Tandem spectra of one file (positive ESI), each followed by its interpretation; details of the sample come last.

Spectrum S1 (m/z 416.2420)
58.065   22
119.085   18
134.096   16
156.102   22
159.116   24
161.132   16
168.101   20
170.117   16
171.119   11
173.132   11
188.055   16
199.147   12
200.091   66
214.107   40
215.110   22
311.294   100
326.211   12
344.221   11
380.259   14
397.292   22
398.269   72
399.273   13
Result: C24H34NO5+; most likely C24H33NO5 as [M+H]+. No structure assigned. Estimated probability 0.76. RT 9.1 min.
Fragment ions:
- 344.221: C21H30NO3+ (loss of C3H4O2)
- 326.211: C21H28NO2+ (loss of C3H6O3)
- 214.107: C10H16NO4+
- 200.091: C9H14NO4+
- 199.147: C15H19+
- 188.055: C7H10NO5+
- 173.132: C13H17+
- 170.117: C9H16NO2+
- 168.101: C9H14NO2+
- 161.132: C12H17+
- 159.116: C12H15+
- 156.102: C8H14NO2+
- 134.096: C9H12N+
- 119.085: C9H11+
- 58.065: C3H8N+

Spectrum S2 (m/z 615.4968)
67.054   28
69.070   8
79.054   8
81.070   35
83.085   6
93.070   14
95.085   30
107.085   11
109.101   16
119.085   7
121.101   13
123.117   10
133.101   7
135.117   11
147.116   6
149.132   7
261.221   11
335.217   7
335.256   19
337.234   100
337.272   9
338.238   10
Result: The ion is C39H67O5+. Class: Glycerolipids. Estimated probability 0.99. RT 9.0 min.
Fragment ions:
- 337.272: C21H37O3+
- 335.256: C21H35O3+
- 261.221: C18H29O+
- 149.132: C11H17+
- 147.116: C11H15+
- 135.117: C10H15+
- 133.101: C10H13+
- 123.117: C9H15+
- 119.085: C9H11+
- 109.101: C8H13+
- 107.085: C8H11+
- 95.085: C7H11+
- 93.070: C7H9+
- 83.085: C6H11+
- 81.070: C6H9+
- 79.054: C6H7+
- 69.070: C5H9+
- 67.054: C5H7+

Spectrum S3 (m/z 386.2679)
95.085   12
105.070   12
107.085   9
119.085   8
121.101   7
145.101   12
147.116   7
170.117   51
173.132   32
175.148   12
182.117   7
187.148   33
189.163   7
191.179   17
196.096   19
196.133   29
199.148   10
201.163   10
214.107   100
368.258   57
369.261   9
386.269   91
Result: C24H36NO3+; most likely C24H35NO3 as [M+H]+. No structure assigned. Estimated probability 0.81. RT 9.1 min.
Fragment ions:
- 386.269: C24H36NO3+ precursor
- 368.258: C24H34NO2+ (loss of H2O)
- 201.163: C15H21+ (loss of C9H15NO3)
- 199.148: C15H19+ (loss of C9H17NO3)
- 196.133: C11H18NO2+ (loss of C13H18O)
- 196.096: C10H14NO3+ (loss of C14H22)
- 191.179: C14H23+ (loss of C10H13NO3)
- 189.163: C14H21+ (loss of C10H15NO3)
- 187.148: C14H19+ (loss of C10H17NO3)
- 182.117: C10H16NO2+
- 175.148: C13H19+
- 173.132: C13H17+
- 170.117: C9H16NO2+
- 147.116: C11H15+
- 145.101: C11H13+
- 119.085: C9H11+
- 107.085: C8H11+
- 105.070: C8H9+
- 95.085: C7H11+

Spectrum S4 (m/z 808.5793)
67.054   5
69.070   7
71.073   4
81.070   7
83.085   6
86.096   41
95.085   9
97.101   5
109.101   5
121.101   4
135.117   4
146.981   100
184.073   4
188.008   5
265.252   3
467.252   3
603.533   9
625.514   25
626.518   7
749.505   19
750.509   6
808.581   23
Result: C44H84NNaO8P+; most likely C44H84NO8P as [M+Na]+. No structure assigned. Class: Glycerophospholipids. Estimated probability 0.82. RT 9.0 min.
Fragment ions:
- 808.581: C44H84NNaO8P+ precursor
- 749.505: C41H75NaO8P+ (loss of C3H9N)
- 188.008: C4H8NNaO4P+
- 146.981: C2H5NaO4P+
- 109.101: C8H13+
- 97.101: C7H13+
- 95.085: C7H11+
- 86.096: C5H12N+
- 83.085: C6H11+
- 81.070: C6H9+
- 69.070: C5H9+
- 67.054: C5H7+

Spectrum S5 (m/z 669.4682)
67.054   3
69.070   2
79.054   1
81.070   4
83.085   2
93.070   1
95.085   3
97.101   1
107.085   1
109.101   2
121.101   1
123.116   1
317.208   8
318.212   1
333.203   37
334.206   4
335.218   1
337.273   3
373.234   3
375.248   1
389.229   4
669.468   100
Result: Tentative composition C39H66NaO7+. RT 9.0 min.
Fragment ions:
- 669.468: C39H66NaO7+ precursor
- 389.229: C21H34NaO5+
- 373.234: C21H34NaO4+
- 337.273: C21H37O3+
- 333.203: C18H30NaO4+
- 317.208: C18H30NaO3+
- 109.101: C8H13+
- 95.085: C7H11+
- 83.085: C6H11+
- 81.070: C6H9+
- 69.070: C5H9+
- 67.054: C5H7+

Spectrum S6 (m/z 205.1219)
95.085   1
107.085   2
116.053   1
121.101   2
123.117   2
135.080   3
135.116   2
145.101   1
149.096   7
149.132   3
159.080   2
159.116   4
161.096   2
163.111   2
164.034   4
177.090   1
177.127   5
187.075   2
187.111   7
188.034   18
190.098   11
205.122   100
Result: The ion is C13H17O2+. Estimated probability 0.97. RT 9.1 min.
Fragment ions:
- 205.122: C13H17O2+ precursor
- 190.098: C12H14O2+•
- 187.111: C13H15O+ (loss of H2O)
- 177.127: C12H17O+ (loss of CO)
- 177.090: C11H13O2+ (loss of C2H4)
- 163.111: C11H15O+ (loss of C2H2O)
- 161.096: C11H13O+ (loss of C2H4O)
- 159.116: C12H15+ (loss of CH2O2)
- 159.080: C11H11O+ (loss of C2H6O)
- 149.132: C11H17+ (loss of C2O2)
- 149.096: C10H13O+ (loss of C3H4O)
- 145.101: C11H13+ (loss of C2H4O2)
- 135.116: C10H15+ (loss of C3H2O2)
- 135.080: C9H11O+ (loss of C4H6O)
- 123.117: C9H15+ (loss of C4H2O2)
- 107.085: C8H11+ (loss of C5H6O2)
- 95.085: C7H11+ (loss of C6H6O2)
Ranked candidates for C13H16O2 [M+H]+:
- 2,5,7,8-tetramethyl-2H-chromen-6-ol, Cc1c(C)c2c(c(C)c1O)C=CC(C)O2, p=0.26
- something else, p=0.74

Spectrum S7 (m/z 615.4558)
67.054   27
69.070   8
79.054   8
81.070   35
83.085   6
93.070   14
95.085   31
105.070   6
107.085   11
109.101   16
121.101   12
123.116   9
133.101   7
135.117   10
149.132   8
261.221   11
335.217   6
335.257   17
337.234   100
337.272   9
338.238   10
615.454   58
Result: Low-mass fragments fit 149.132 C11H17+, 135.117 C10H15+, 133.101 C10H13+, 123.116 C9H15+, 109.101 C8H13+, 107.085 C8H11+, 105.070 C8H9+, 95.085 C7H11+, 93.070 C7H9+, 83.085 C6H11+, 81.070 C6H9+, 79.054 C6H7+, 69.070 C5H9+, 67.054 C5H7+. RT 9.0 min.

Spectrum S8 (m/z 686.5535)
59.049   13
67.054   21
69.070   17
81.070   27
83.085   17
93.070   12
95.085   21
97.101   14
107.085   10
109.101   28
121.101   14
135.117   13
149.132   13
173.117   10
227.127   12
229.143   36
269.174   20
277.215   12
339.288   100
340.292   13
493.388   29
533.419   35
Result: Tentative composition C39H76NO8+. RT 9.0 min.
Fragment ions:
- 339.288: C21H39O3+
- 277.215: C18H29O2+
- 269.174: C15H25O4+
- 229.143: C12H21O4+
- 227.127: C12H19O4+
- 173.117: C9H17O3+
- 149.132: C11H17+
- 135.117: C10H15+
- 109.101: C8H13+
- 107.085: C8H11+
- 97.101: C7H13+
- 95.085: C7H11+
- 93.070: C7H9+
- 83.085: C6H11+
- 81.070: C6H9+
- 69.070: C5H9+
- 67.054: C5H7+
- 59.049: C3H7O+

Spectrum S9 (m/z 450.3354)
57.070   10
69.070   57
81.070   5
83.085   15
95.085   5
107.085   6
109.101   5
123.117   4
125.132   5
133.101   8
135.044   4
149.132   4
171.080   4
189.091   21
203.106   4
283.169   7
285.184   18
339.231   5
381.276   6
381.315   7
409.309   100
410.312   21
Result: Formula candidates: C30H44NO2+, score 0.77. If C30H44NO2+: fragment formulas: 409.309 C28H41O2+, 381.315 C27H41O+, 339.231 C23H31O2+, 285.184 C19H25O2+, 283.169 C19H23O2+, 203.106 C13H15O2+, 189.091 C12H13O2+, 171.080 C12H11O+, 133.101 C10H13+, 125.132 C9H17+, 123.117 C9H15+, 109.101 C8H13+, 107.085 C8H11+, 95.085 C7H11+, 83.085 C6H11+, 81.070 C6H9+, 69.070 C5H9+, 57.070 C4H9+. RT 9.0 min.

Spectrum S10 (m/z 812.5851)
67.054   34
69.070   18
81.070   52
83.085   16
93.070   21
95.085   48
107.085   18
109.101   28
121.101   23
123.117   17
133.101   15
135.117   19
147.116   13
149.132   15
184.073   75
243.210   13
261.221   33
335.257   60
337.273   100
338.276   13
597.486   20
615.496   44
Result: Low-mass fragments fit 149.132 C11H17+, 147.116 C11H15+, 135.117 C10H15+, 133.101 C10H13+, 123.117 C9H15+, 109.101 C8H13+, 107.085 C8H11+, 95.085 C7H11+, 93.070 C7H9+, 83.085 C6H11+, 81.070 C6H9+, 69.070 C5H9+, 67.054 C5H7+. RT 9.1 min.

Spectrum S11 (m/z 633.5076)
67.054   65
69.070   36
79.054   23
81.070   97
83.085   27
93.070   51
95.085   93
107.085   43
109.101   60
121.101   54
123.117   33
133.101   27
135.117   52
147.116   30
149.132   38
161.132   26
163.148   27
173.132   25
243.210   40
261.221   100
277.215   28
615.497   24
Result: Tentative composition C39H69O6+. RT 9.1 min.
Fragment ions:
- 615.497: C39H67O5+ (loss of H2O)
- 277.215: C18H29O2+
- 261.221: C18H29O+
- 243.210: C18H27+
- 173.132: C13H17+
- 163.148: C12H19+
- 161.132: C12H17+
- 149.132: C11H17+
- 147.116: C11H15+
- 135.117: C10H15+
- 133.101: C10H13+
- 123.117: C9H15+
- 109.101: C8H13+
- 107.085: C8H11+
- 95.085: C7H11+
- 93.070: C7H9+
- 83.085: C6H11+
- 81.070: C6H9+
- 79.054: C6H7+
- 69.070: C5H9+
- 67.054: C5H7+

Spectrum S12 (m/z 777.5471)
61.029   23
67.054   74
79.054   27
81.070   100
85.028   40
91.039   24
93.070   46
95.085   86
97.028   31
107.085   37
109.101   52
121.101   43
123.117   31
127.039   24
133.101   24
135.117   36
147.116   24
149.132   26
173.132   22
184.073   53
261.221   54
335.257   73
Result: Low-mass fragments fit 173.132 C13H17+, 149.132 C11H17+, 147.116 C11H15+, 135.117 C10H15+, 133.101 C10H13+, 127.039 C6H7O3+, 123.117 C9H15+, 109.101 C8H13+, 107.085 C8H11+, 97.028 C5H5O2+, 95.085 C7H11+, 93.070 C7H9+, 91.039 C3H7O3+, 85.028 C4H5O2+, 81.070 C6H9+, 79.054 C6H7+, 67.054 C5H7+, 61.029 C2H5O2+. RT 9.0 min.

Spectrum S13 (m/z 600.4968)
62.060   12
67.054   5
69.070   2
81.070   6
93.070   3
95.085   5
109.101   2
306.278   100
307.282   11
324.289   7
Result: The ion is C38H66NO4+. This scan alone may not settle the call. Estimated probability 0.93. RT 9.0 min.
Fragment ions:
- 324.289: C20H38NO2+
- 306.278: C20H36NO+
- 95.085: C7H11+
- 81.070: C6H9+
- 67.054: C5H7+
- 62.060: C2H8NO+

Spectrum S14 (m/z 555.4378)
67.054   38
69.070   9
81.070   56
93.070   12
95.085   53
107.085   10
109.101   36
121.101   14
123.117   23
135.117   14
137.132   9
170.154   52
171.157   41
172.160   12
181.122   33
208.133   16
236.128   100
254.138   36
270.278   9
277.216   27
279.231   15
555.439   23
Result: Tentative composition C34H60NaO4+. Another ion of the same compound would help confirm this. Estimated probability 0.57. RT 9.1 min.
Fragment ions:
- 555.439: C34H60NaO4+ precursor
- 279.231: C18H31O2+
- 277.216: C18H29O2+
- 181.122: C11H17O2+
- 137.132: C10H17+
- 135.117: C10H15+
- 123.117: C9H15+
- 109.101: C8H13+
- 107.085: C8H11+
- 95.085: C7H11+
- 93.070: C7H9+
- 81.070: C6H9+
- 69.070: C5H9+
- 67.054: C5H7+

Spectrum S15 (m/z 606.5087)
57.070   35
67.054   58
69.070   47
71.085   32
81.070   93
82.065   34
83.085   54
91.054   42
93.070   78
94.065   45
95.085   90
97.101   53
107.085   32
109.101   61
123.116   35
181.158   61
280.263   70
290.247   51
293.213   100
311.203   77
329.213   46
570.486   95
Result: Tentatively the lipid Cer 37:4;O4 (C37H67NO5, [M+H]+). This scan alone may not settle the call. Estimated probability 0.50. RT 9.0 min.
Fragment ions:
- 570.486: C37H64NO3+ (loss of 2 H2O)
- 293.213: C21H27N+•
- 290.247: C19H32NO+
- 280.263: C18H34NO+
- 181.158: C12H21O+
- 123.116: C9H15+
- 109.101: C8H13+
- 107.085: C8H11+
- 97.101: C7H13+
- 95.085: C7H11+
- 94.065: C6H8N+
- 93.070: C7H9+
- 91.054: C7H7+
- 83.085: C6H11+
- 82.065: C5H8N+
- 81.070: C6H9+
- 71.085: C5H11+
- 69.070: C5H9+
- 67.054: C5H7+
- 57.070: C4H9+

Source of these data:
Species: Alternaria
Instrument: Q Exactive
Extract: ethyl acetate
Material: fungal culture extract
Method: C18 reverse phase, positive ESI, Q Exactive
Time: 3 weeks
Project: Chemical and Genetic Fungal Diversity
